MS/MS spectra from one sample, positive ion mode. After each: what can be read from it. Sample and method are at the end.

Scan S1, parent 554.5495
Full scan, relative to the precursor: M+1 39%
283.262:100[C18H35O2+] 554.552:81[C35H72NO3+ precursor] 298.308:66 255.741:53 66.010:53[C4H2O+•]
Identity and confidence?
The ion is C35H72NO3+. This scan alone may not settle the call. Estimated probability 0.95. Retention 1.3 min. Collision energy 50.
Candidates for C35H71NO3 [M+H]+, with the chance of each: 2-[2-hydroxyethyl(pentadecyl)amino]ethyl hexadecanoate, CCCCCCCCCCCCCCCC(=O)OCCN(CCO)CCCCCCCCCCCCCCC (0.08); 2-(2-pentadecan-7-yloxyethylamino)ethyl 2-hexyldecanoate, CCCCCCCCC(CCCCCC)OCCNCCOC(=O)C(CCCCCC)CCCCCCCC (0.03); none of these (0.89)

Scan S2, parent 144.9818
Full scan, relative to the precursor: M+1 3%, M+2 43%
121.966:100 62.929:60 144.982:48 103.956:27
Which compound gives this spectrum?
Likely inorganic or metal-containing ion. Estimated probability 0.80. Retention 1.3 min. Collision energy 50.

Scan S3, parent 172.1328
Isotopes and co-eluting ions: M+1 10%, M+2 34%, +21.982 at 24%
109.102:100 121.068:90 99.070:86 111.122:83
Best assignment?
The ion is C9H18NO2+. Some main peaks are unassigned, so the spectrum may be mixed. Retention 1.3 min. Collision energy 50.

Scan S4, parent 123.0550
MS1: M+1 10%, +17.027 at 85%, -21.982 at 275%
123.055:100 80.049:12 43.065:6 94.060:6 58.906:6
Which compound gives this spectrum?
Likely formula C6H6N2O ([M+H]+, ion C6H7N2O+). Retention 1.3 min. Collision energy 50.

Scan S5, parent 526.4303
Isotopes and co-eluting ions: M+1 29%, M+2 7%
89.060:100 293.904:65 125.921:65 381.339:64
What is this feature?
Best ion formula, uncertain: C27H60NO8+. This scan alone may not settle the call. Retention 1.4 min. Collision energy 50.

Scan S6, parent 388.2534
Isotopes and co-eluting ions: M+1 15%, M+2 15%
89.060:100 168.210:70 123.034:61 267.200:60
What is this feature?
[M+NH4]+ of C16H34O9; best candidate, uncertain: Octaethylene glycol, OCCOCCOCCOCCOCCOCCOCCOCCO. Retention 1.4 min. Collision energy 50.

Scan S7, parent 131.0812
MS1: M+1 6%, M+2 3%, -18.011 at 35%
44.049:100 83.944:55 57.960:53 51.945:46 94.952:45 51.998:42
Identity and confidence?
The ion is C5H11N2O2+. Another ion of the same compound would help confirm this. Retention 1.4 min. Collision energy 50.

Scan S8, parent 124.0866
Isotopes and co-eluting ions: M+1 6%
124.087:100[C6H10N3+ precursor] 42.034:43[C2H4N+ loss of C4H6N2] 83.060:11[C4H7N2+ loss of C2H3N]
Best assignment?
Likely formula C6H9N3 ([M+H]+, ion C6H10N3+). Estimated probability 0.86. Retention 1.4 min. Collision energy 50.
Candidates for C6H9N3 [M+H]+, with the chance of each: 2,4,6-trimethyl-1,3,5-triazine, Cc1nc(C)nc(C)n1 (0.16); none of these (0.84)

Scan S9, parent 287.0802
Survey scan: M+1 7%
177.068:100[C7H14O3P+ loss of C2H7O3P] 180.081:70 97.005:62[CH6O3P+ loss of C8H15O3P] 111.021:32[C2H8O3P+ loss of C7H13O3P]
Identity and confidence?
[M+H]+ of C9H20O6P2; best candidate, uncertain: CCC1(COP(C)(=O)OC)COP(C)(=O)OC1. This scan alone may not settle the call. Estimated probability 0.66. Retention 1.4 min. Collision energy 50.
Candidates for C9H20O6P2 [M+H]+, with the chance of each: CCC1(COP(C)(=O)OC)COP(C)(=O)OC1 (0.66); none of these (0.34)

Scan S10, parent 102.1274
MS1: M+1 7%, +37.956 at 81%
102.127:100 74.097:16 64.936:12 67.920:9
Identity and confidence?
Best ion formula, uncertain: C6H16N+. Retention 1.4 min. Collision energy 50.

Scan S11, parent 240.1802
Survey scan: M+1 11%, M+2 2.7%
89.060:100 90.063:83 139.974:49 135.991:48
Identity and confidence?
Best ion formula, uncertain: C10H26NO5+. This scan alone may not settle the call. Some main peaks are unassigned, so the spectrum may be mixed. Retention 1.4 min. Collision energy 50.

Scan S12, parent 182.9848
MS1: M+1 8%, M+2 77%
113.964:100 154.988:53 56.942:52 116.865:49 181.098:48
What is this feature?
Likely inorganic or metal-containing ion. Estimated probability 0.65. Retention 1.4 min. Collision energy 50.

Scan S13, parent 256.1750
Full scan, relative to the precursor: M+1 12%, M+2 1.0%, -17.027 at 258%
89.060:100[C4H9O2+ loss of C6H17NO4] 133.086:27[C6H13O3+ loss of C4H13NO3] 66.000:23
Best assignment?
Best ion formula, uncertain: C10H26NO6+. Estimated probability 0.66. Retention 1.4 min. Collision energy 50.
Candidates for C10H22O6 [M+NH4]+, with the chance of each: pentaethylene glycol, OCCOCCOCCOCCOCCO (0.10); none of these (0.90)

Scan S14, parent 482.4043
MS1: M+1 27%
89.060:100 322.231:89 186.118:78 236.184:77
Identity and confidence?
The ion is C25H56NO7+. This scan alone may not settle the call. Retention 1.4 min. Collision energy 50.

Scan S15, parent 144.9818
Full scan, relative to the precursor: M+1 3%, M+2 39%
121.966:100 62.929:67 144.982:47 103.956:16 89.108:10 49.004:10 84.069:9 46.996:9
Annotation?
Likely inorganic or metal-containing ion. This scan alone may not settle the call. Estimated probability 0.78. Retention 1.5 min. Collision energy 50.

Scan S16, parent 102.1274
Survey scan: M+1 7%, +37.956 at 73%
102.128:100[C6H16N+ precursor] 74.096:14[C4H12N+ loss of C2H4] 58.065:13[C3H8N+ loss of C3H8] 46.065:12[C2H8N+ loss of C4H8] 82.998:10 64.941:9
Which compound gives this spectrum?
Likely formula C6H15N ([M+H]+, ion C6H16N+). Estimated probability 0.73. Retention 1.5 min. Collision energy 50.
Candidates for C6H15N [M+H]+, with the chance of each: Triethylamine, CCN(CC)CC (0.30); hexylamine, CCCCCCN (0.14); methanidyl(pentan-2-yl)azanium, [CH2-][NH2+]C(C)CCC (0.04); none of these (0.52)

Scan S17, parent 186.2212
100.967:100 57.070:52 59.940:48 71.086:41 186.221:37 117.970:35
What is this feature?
The ion is C12H28N+. Some main peaks are unassigned, so the spectrum may be mixed. The spectrum may be mixed. Retention 1.5 min. Collision energy 50.

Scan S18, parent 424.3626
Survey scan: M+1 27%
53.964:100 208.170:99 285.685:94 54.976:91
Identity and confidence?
Best ion formula, uncertain: C22H50NO6+. This scan alone may not settle the call. Some main peaks are unassigned, so the spectrum may be mixed. Retention 1.5 min. Collision energy 50.

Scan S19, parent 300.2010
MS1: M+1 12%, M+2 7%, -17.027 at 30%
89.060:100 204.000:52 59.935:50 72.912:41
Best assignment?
The ion is C12H30NO7+. Another ion of the same compound would help confirm this. Some main peaks are unassigned, so the spectrum may be mixed. Retention 1.5 min. Collision energy 50.

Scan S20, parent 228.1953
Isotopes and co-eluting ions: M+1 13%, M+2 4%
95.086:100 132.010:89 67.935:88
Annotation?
The ion is C13H26NO2+. Retention 1.5 min. Collision energy 50.

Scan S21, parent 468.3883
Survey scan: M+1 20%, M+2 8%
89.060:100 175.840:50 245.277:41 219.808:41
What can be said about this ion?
The ion is C24H54NO7+. This scan alone may not settle the call. Some main peaks are unassigned, so the spectrum may be mixed. Retention 1.5 min. Collision energy 50.

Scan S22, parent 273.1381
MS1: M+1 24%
180.080:100[C13H10N+ loss of C6H7N] 167.073:60[C12H9N+•] 273.140:56[C19H17N2+ precursor] 106.065:49[C7H8N+ loss of C12H9N] 91.036:47
Identity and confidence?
Best ion formula, uncertain: C19H17N2+. Estimated probability 0.87. Retention 1.5 min. Collision energy 50.
Candidates for C19H16N2 [M+H]+, with the chance of each: 9-(2-pyridin-2-ylethyl)carbazole, c1ccc(CCn2c3ccccc3c3ccccc32)nc1 (0.18); N,N'-diphenylbenzenecarboximidamide, c1ccc(N=C(Nc2ccccc2)c2ccccc2)cc1 (0.06); none of these (0.76)

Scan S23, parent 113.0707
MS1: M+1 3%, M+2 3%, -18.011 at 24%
42.034:100[C2H4N+ loss of C3H5NO] 113.071:95[C5H9N2O+ precursor] 83.060:85[C4H7N2+ loss of CH2O] 81.045:57[C4H5N2+ loss of CH4O] 54.034:47[C3H4N+ loss of C2H5NO] 96.081:33 70.065:23[C4H8N+ loss of HNCO] 44.049:22[C2H6N+ loss of C3H3NO] 69.100:15
Best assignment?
Likely formula C5H8N2O ([M+H]+, ion C5H9N2O+). Estimated probability 0.73. Retention 1.5 min. Collision energy 50.

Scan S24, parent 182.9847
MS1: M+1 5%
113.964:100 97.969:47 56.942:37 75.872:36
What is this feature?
Likely inorganic or metal-containing ion. Estimated probability 0.65. Retention 1.5 min. Collision energy 50.

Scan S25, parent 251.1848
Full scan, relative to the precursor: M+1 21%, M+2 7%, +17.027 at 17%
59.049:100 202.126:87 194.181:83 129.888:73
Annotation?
The ion is C12H27O5+. This scan alone may not settle the call. Some main peaks are unassigned, so the spectrum may be mixed. Retention 1.5 min. Collision energy 50.

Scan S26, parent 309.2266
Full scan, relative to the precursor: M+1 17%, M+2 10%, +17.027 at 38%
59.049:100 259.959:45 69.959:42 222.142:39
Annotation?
Best ion formula, uncertain: C15H33O6+. This scan alone may not settle the call. Some main peaks are unassigned, so the spectrum may be mixed. Retention 1.5 min. Collision energy 50.

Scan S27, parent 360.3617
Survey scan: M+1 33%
360.360:100[C25H46N+ precursor] 91.054:82[C7H7+] 58.065:62[C3H8N+] 256.743:50 110.873:42
What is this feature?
Tentatively Cetalkonium, CCCCCCCCCCCCCCCC[N+](C)(C)Cc1ccccc1 or a related isomer (C25H46N, [M]+). Class: Benzene and substituted derivatives. Estimated probability 0.67. Retention 1.5 min. Collision energy 50.
Candidates for C25H46N [M]+, with the chance of each: Cetalkonium, CCCCCCCCCCCCCCCC[N+](C)(C)Cc1ccccc1 (0.32); none of these (0.68)

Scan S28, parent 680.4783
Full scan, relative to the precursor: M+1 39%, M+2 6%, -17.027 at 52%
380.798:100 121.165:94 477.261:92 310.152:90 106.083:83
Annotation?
Best ion formula, uncertain: C42H67NO4P+. Another ion of the same compound would help confirm this. Some main peaks are unassigned, so the spectrum may be mixed. Retention 1.5 min. Collision energy 50.

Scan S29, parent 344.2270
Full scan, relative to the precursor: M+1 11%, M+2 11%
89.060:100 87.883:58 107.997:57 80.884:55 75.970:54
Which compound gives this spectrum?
Tentatively heptaethylene glycol, OCCOCCOCCOCCOCCOCCOCCO or a related isomer (C14H30O8, [M+NH4]+). Some main peaks are unassigned, so the spectrum may be mixed. Retention 1.5 min. Collision energy 50.

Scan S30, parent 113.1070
113.107:100[C6H13N2+ precursor] 83.061:49[C4H7N2+ loss of C2H6] 42.034:34[C2H4N+ loss of C4H9N] 96.081:25[C6H10N+ loss of NH3] 54.034:15[C3H4N+ loss of C3H9N] 44.049:12[C2H6N+ loss of C4H7N]
Identity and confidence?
Likely formula C6H12N2 ([M+H]+, ion C6H13N2+). Estimated probability 0.78. The spectrum may be mixed. Retention 1.5 min. Collision energy 50.

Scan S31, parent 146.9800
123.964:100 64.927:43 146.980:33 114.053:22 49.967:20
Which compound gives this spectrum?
Likely inorganic or metal-containing ion. Estimated probability 0.65. Retention 1.5 min. Collision energy 50.

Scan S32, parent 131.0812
44.049:100[C2H6N+ loss of C3H5NO2] 88.075:33[C4H10NO+ loss of HNCO]
Annotation?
Likely formula C5H10N2O2 ([M+H]+, ion C5H11N2O2+). Estimated probability 0.90. The spectrum may be mixed. Retention 1.5 min. Collision energy 50.

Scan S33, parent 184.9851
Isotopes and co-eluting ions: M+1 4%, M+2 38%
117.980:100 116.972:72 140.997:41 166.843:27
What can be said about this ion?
Likely inorganic or metal-containing ion. Estimated probability 0.65. Retention 1.5 min. Collision energy 50.

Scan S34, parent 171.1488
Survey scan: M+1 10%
72.044:100[C3H6NO+ loss of C6H13N] 46.065:77[C2H8N+ loss of C7H11NO] 89.071:59[C3H9N2O+ loss of C6H10] 55.054:37[C4H7+ loss of C5H12N2O] 171.150:32[C9H19N2O+ precursor] 139.929:18 94.035:18 124.138:17
Identity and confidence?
[M+H]+ of C9H18N2O, probably 3-Cyclohexyl-1,1-dimethylurea, CN(C)C(=O)NC1CCCCC1. Class: Organic carbonic acids and derivatives. Estimated probability 0.90. Retention 1.5 min. Collision energy 50.
Candidates for C9H18N2O [M+H]+, with the chance of each: 3-Cyclohexyl-1,1-dimethylurea, CN(C)C(=O)NC1CCCCC1 (0.90); none of these (0.10)

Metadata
Mass spectrometer: Thermo Orbitrap Exploris 240
Run type: blank
Project: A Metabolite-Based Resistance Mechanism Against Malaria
